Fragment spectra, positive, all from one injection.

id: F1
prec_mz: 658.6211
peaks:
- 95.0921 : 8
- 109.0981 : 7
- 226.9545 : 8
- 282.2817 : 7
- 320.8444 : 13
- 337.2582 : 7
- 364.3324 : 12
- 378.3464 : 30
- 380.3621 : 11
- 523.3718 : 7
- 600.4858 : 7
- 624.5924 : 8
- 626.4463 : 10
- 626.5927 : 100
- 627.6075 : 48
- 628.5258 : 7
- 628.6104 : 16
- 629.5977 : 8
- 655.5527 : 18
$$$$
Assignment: Likely inorganic or metal-containing ion. Retention 646 s.

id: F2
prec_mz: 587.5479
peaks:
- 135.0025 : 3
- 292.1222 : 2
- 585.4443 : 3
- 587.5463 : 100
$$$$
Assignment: Likely inorganic or metal-containing ion. A better scan would help confirm this. Retention 636 s.

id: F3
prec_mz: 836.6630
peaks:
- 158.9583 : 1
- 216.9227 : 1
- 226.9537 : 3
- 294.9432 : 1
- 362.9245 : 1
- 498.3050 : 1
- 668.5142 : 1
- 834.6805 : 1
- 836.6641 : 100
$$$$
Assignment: Ion formula probably C47H91NNaO9+. This ion alone may not settle the call. Retention 629 s.

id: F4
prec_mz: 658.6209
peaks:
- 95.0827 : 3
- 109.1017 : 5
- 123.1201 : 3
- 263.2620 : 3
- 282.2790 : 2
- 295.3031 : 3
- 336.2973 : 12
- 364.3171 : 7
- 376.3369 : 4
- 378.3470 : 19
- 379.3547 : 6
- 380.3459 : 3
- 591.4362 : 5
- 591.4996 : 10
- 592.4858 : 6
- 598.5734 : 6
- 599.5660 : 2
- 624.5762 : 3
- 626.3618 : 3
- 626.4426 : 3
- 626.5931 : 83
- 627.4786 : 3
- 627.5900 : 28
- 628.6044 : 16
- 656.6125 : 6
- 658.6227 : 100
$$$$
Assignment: Likely inorganic or metal-containing ion. A better scan would help confirm this. Retention 626 s.

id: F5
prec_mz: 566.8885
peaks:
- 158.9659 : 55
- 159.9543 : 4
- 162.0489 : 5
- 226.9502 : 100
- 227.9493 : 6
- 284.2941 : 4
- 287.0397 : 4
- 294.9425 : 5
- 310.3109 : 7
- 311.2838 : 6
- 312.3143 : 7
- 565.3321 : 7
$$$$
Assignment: Likely inorganic or metal-containing ion. Retention 643 s.

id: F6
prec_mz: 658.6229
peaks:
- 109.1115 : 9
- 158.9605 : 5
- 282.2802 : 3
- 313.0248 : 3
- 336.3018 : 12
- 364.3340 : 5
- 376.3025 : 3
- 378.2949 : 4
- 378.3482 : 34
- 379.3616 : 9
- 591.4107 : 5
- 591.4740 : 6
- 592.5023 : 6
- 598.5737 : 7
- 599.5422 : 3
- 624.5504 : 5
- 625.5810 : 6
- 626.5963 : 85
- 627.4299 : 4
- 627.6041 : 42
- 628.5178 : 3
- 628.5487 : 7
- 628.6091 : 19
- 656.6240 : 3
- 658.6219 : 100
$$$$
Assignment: Likely inorganic or metal-containing ion. Retention 633 s.

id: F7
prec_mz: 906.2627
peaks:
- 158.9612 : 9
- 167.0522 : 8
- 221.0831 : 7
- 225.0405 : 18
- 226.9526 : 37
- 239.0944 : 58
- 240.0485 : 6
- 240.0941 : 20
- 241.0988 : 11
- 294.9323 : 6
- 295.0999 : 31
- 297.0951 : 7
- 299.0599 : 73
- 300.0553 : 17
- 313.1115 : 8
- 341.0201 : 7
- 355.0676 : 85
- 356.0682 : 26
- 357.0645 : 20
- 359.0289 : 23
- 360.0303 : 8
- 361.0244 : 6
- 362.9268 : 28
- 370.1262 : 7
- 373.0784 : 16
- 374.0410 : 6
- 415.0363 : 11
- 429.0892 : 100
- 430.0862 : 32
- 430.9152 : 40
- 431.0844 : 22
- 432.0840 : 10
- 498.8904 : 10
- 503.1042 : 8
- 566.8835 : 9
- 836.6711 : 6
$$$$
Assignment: Likely siloxane background ion. A better scan would help confirm this. Retention 687 s.

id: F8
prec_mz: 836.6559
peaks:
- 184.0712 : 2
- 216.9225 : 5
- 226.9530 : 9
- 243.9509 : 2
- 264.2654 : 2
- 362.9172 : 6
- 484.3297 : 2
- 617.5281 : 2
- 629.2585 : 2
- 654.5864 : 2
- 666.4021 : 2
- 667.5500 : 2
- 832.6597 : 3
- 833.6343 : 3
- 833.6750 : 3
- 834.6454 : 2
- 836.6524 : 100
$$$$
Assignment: Ion formula probably C49H91NO7P+. A better scan would help confirm this. Retention 623 s.

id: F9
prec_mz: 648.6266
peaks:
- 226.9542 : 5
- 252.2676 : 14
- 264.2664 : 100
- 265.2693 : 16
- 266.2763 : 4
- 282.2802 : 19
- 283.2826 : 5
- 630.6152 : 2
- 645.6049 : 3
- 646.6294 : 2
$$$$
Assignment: The ion is C42H82NO3+. A better scan would help confirm this. Retention 689 s.

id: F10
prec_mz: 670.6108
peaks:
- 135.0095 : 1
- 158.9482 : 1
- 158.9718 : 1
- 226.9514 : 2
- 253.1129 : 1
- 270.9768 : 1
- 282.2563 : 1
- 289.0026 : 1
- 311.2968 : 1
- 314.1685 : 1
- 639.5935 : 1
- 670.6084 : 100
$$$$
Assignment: Likely inorganic or metal-containing ion. A better scan would help confirm this. Retention 687 s.

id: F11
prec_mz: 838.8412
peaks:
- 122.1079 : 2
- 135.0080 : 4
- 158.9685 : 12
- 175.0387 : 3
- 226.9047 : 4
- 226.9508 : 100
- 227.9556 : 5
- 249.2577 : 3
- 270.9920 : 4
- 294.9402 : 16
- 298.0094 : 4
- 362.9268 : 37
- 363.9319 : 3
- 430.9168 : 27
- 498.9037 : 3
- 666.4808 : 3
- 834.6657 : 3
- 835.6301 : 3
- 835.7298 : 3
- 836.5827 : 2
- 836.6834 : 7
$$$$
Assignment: Probably not a sample metabolite as such: salt cluster ion, C12H8O20F6Na11+. Retention 677 s.

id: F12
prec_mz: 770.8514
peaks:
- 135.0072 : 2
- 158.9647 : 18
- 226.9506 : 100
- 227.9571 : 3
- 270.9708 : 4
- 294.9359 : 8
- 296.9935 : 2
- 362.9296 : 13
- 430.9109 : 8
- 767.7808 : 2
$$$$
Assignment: Probably not a sample metabolite as such: salt cluster ion, C11H7O18F6Na10+. A better scan would help confirm this. Retention 705 s.

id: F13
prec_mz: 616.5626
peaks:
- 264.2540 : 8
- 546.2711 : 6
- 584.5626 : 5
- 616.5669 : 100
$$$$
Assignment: Ion formula probably C40H74NO3+. A better scan would help confirm this. Retention 638 s.

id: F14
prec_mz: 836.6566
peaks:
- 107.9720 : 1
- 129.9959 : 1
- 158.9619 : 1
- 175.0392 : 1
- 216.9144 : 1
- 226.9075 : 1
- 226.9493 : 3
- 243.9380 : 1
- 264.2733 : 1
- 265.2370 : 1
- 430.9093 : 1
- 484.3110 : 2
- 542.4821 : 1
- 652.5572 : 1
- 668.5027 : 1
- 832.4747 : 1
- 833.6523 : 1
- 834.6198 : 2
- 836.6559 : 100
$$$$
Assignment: Ion formula probably C49H91NO7P+. A better scan would help confirm this. Retention 625 s.

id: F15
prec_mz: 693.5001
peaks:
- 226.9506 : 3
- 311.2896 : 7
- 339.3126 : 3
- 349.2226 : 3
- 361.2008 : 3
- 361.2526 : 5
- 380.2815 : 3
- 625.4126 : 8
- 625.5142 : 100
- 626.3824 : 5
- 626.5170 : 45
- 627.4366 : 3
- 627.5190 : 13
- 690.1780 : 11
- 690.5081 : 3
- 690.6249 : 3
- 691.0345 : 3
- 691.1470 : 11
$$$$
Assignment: Likely inorganic or metal-containing ion. Retention 621 s.

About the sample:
Source given for the study: animalia
Acquired on: maXis
Preparation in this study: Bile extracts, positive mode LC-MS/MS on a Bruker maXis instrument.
Method: positive mode LC-MS/MS, maXis
Material: bile
Title: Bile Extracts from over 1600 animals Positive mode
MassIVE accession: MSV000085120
